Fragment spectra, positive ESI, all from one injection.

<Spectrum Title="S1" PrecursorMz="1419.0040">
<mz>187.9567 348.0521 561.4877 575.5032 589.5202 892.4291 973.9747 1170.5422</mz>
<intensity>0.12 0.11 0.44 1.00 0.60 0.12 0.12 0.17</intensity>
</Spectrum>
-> Ion formula probably C77H146NO17P2+. A better scan would help confirm this. Some main peaks are unassigned, so the spectrum may be mixed. Elutes at 615 s. Collision energy 23.

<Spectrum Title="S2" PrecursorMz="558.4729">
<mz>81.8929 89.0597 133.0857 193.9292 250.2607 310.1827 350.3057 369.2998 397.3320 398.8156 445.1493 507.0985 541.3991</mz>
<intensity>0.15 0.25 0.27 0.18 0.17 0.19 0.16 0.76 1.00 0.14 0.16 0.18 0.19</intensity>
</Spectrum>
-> C32H64NO6+; most likely C32H60O6 as [M+NH4]+. No structure assigned. Likely class: Glycerolipids. A better scan would help confirm this. Elutes at 607 s. Collision energy 23.
Peak assignments: m/z 369.2998 C22H41O4+ (C10H23NO2 lost) | m/z 397.3320 C24H45O4+ (C8H19NO2 lost)
Ranked candidates for C32H60O6 [M+NH4]+: 2,2-bis(octanoyloxymethyl)butyl decanoate, CCCCCCCCCC(=O)OCC(CC)(COC(=O)CCCCCCC)COC(=O)CCCCCCC: 0.08 | not listed: 0.92

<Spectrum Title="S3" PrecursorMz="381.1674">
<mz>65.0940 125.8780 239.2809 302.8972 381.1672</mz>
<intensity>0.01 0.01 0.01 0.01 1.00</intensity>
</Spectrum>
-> Ion formula probably C21H26NaO5+. This ion alone may not settle the call. Elutes at 614 s. Collision energy 23.

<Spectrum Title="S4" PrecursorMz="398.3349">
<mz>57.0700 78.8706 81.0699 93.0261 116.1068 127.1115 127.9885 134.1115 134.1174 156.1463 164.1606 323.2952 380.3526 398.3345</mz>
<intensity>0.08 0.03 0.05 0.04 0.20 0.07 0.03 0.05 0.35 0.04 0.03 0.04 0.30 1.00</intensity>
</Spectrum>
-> Composition C24H45O4+; not identified further. What was isolated is the M+1 isotope of that ion. Elutes at 607 s. Collision energy 23.

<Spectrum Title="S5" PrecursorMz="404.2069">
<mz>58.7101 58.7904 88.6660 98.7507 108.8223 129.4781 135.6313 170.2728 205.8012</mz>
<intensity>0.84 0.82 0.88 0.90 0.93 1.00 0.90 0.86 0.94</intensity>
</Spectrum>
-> Ion formula probably C22H30NO6+. A better scan would help confirm this. Some main peaks are unassigned, so the spectrum may be mixed. Elutes at 607 s. Collision energy 23.

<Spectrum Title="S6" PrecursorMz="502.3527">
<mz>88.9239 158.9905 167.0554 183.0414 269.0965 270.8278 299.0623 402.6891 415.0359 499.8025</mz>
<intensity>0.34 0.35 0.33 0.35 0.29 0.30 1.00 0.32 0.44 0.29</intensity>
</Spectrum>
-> Reads as siloxane background ion. A better scan would help confirm this. Elutes at 609 s. Collision energy 23.

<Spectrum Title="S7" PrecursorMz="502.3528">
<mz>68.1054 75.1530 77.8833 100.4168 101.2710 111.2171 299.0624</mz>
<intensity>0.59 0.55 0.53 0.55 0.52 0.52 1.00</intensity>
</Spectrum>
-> Reads as siloxane background ion. A better scan would help confirm this. Elutes at 620 s. Collision energy 23.

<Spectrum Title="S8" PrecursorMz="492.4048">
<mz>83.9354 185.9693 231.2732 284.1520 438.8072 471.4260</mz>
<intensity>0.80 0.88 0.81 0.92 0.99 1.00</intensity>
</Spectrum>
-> Ion formula probably C30H54NO4+. A better scan would help confirm this. Some main peaks are unassigned, so the spectrum may be mixed. Elutes at 619 s. Collision energy 23.

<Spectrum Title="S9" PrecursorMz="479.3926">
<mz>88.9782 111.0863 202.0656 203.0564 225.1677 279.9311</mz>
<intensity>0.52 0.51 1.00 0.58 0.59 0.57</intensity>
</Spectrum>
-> Composition C29H52NO4+; not identified further. What was isolated is the M+1 isotope of that ion. The spectrum may be mixed. Elutes at 615 s. Collision energy 23.

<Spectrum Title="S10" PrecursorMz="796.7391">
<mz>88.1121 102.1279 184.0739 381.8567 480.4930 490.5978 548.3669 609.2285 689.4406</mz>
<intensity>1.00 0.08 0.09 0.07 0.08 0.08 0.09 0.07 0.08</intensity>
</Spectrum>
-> Ion formula probably C49H98NO6+. A better scan would help confirm this. Elutes at 621 s. Collision energy 23.

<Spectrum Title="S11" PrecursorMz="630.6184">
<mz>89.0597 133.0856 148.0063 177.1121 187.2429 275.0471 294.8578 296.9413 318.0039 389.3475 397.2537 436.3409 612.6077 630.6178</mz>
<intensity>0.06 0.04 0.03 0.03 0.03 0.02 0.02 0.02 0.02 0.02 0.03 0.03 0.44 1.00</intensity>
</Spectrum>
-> Composition C42H80NO2+; not identified further. A better scan would help confirm this. Elutes at 614 s. Collision energy 23.
Peak assignments: m/z 612.6077 C42H78NO+ (H2O lost) | m/z 630.6178 C42H80NO2+ (precursor)

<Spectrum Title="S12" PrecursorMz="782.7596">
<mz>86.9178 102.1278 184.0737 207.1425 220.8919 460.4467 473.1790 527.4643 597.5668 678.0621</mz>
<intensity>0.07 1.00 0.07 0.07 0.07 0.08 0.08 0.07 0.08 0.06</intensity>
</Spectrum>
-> Ion formula probably C49H100NO5+. A better scan would help confirm this. The spectrum may be mixed. Elutes at 621 s. Collision energy 23.
Peak assignments: m/z 102.1278 C6H16N+

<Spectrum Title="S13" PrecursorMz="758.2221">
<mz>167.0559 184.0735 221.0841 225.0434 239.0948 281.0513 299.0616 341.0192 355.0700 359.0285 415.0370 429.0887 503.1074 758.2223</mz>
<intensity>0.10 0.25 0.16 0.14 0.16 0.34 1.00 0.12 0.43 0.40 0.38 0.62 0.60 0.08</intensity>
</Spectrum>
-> No confident match or formula. Elutes at 620 s. Collision energy 23.

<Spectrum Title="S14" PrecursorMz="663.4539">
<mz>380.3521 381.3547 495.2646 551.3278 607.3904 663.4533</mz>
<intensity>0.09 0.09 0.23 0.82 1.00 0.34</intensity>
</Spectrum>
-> Likely Tris(2,4-di-tert-butylphenyl)phosphate, CC(C)(C)c1ccc(OP(=O)(Oc2ccc(C(C)(C)C)cc2C(C)(C)C)Oc2ccc(C(C)(C)C)cc2C(C)(C)C)c(C(C)(C)C)c1 (C42H63O4P, [M+H]+). Likely class: Organic phosphoric acids and derivatives. Elutes at 622 s. Collision energy 23.
Peak assignments: m/z 495.2646 C30H40O4P+ (C12H24 lost) | m/z 551.3278 C34H48O4P+ (C8H16 lost) | m/z 607.3904 C38H56O4P+ (C4H8 lost) | m/z 663.4533 C42H64O4P+ (precursor)
Ranked candidates for C42H63O4P [M+H]+: Tris(2,4-di-tert-butylphenyl)phosphate, CC(C)(C)c1ccc(OP(=O)(Oc2ccc(C(C)(C)C)cc2C(C)(C)C)Oc2ccc(C(C)(C)C)cc2C(C)(C)C)c(C(C)(C)C)c1: 0.78 | not listed: 0.22

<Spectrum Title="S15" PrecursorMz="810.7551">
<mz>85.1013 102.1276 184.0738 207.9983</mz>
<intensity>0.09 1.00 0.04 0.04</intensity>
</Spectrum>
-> Ion formula probably C50H100NO6+. Elutes at 619 s. Collision energy 23.
Peak assignments: m/z 85.1013 C6H13+

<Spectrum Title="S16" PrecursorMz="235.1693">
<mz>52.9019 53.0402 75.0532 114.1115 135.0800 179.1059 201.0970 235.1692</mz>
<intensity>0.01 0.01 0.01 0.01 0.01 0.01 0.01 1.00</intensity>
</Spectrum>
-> Ion formula probably C15H23O2+. Elutes at 626 s. Collision energy 23.

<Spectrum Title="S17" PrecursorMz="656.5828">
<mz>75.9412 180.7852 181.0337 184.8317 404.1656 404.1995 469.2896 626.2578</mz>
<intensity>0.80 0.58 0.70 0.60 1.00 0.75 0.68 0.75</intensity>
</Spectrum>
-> Ion formula probably C39H78NO6+. A better scan would help confirm this. Some main peaks are unassigned, so the spectrum may be mixed. Elutes at 625 s. Collision energy 23.

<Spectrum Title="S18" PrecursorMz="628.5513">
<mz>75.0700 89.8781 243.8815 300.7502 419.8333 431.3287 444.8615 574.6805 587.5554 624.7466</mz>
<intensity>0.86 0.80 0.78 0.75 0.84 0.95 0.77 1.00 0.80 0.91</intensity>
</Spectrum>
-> Reads as inorganic or metal-containing ion. Elutes at 617 s. Collision energy 23.

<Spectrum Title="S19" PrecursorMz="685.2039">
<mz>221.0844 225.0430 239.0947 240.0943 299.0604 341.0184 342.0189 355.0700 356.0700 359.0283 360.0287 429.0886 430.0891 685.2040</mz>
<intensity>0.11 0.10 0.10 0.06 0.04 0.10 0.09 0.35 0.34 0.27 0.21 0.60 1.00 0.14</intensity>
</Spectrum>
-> Reads as siloxane background ion. Elutes at 616 s. Collision energy 23.

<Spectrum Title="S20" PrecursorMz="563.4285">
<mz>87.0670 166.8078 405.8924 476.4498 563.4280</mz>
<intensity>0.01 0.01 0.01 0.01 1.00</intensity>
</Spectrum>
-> Composition C32H60NaO6+; not identified further. This ion alone may not settle the call. Elutes at 613 s. Collision energy 23.

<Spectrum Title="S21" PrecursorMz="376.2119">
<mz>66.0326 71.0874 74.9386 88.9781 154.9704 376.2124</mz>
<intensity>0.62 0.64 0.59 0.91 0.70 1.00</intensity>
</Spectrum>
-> Ion formula probably C21H30NO5+. A better scan would help confirm this. Some main peaks are unassigned, so the spectrum may be mixed. Elutes at 617 s. Collision energy 23.

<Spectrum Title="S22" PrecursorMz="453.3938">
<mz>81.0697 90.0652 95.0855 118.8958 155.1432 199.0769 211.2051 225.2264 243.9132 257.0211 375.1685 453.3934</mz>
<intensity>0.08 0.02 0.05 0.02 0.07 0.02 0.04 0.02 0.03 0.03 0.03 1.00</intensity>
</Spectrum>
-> Ion formula probably C28H53O4+. Likely class: Glycerolipids. Elutes at 619 s. Collision energy 23.
Peak assignments: m/z 81.0697 C6H9+ | m/z 95.0855 C7H11+ | m/z 155.1432 C10H19O+ | m/z 211.2051 C14H27O+ | m/z 453.3934 C28H53O4+ (precursor)

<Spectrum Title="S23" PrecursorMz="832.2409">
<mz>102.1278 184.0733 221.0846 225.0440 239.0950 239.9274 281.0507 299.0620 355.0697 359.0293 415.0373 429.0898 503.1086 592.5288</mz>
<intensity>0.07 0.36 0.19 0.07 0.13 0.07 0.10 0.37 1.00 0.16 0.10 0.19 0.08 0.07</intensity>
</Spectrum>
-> Reads as siloxane background ion. Elutes at 609 s. Collision energy 23.

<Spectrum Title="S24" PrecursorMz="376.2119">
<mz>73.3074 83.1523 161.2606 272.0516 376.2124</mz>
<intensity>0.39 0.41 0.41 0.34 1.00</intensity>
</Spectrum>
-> Ion formula probably C21H30NO5+. A better scan would help confirm this. Some main peaks are unassigned, so the spectrum may be mixed. Elutes at 607 s. Collision energy 23.

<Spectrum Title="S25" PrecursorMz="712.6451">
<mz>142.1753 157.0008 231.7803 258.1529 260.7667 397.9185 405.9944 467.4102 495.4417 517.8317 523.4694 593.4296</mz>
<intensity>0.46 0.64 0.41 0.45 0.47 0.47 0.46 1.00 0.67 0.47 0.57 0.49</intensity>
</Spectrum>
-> Composition C43H86NO6+; not identified further. Some main peaks are unassigned, so the spectrum may be mixed. Elutes at 622 s. Collision energy 23.

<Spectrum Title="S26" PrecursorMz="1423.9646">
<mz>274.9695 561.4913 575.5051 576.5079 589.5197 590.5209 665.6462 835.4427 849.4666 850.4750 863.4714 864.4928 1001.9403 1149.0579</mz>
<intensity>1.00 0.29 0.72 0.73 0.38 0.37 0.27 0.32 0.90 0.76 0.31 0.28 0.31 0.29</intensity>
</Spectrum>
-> Ion formula probably C77H142NaO17P2+. This ion alone may not settle the call. Some main peaks are unassigned, so the spectrum may be mixed. Elutes at 619 s. Collision energy 23.

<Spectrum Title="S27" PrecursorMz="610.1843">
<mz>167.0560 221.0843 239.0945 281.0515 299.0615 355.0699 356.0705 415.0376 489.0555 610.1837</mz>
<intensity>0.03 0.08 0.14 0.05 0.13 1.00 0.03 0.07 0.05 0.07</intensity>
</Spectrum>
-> Reads as siloxane background ion. Elutes at 619 s. Collision energy 23.

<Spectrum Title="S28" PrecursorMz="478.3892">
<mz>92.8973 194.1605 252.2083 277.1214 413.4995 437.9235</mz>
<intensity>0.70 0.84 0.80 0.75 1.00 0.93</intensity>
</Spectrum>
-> Ion formula probably C29H52NO4+. A better scan would help confirm this. Some main peaks are unassigned, so the spectrum may be mixed. The spectrum may be mixed. Elutes at 611 s. Collision energy 23.

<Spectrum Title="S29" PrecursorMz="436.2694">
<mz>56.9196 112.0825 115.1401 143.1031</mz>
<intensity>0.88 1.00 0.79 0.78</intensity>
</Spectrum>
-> Ion formula probably C24H38NO6+. A better scan would help confirm this. Some main peaks are unassigned, so the spectrum may be mixed. Elutes at 612 s. Collision energy 23.

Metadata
Organism or sample type: Homo sapiens
Mass spectrometer: Thermo Orbitrap Exploris 240
Study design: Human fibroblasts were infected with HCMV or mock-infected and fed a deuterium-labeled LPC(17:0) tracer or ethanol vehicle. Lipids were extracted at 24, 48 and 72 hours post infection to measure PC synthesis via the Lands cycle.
Run details: strain: HFF-hTERT fibroblasts; treatment: mock infection; material: cultured fibroblast cells; time: 72 hours post infection
Title: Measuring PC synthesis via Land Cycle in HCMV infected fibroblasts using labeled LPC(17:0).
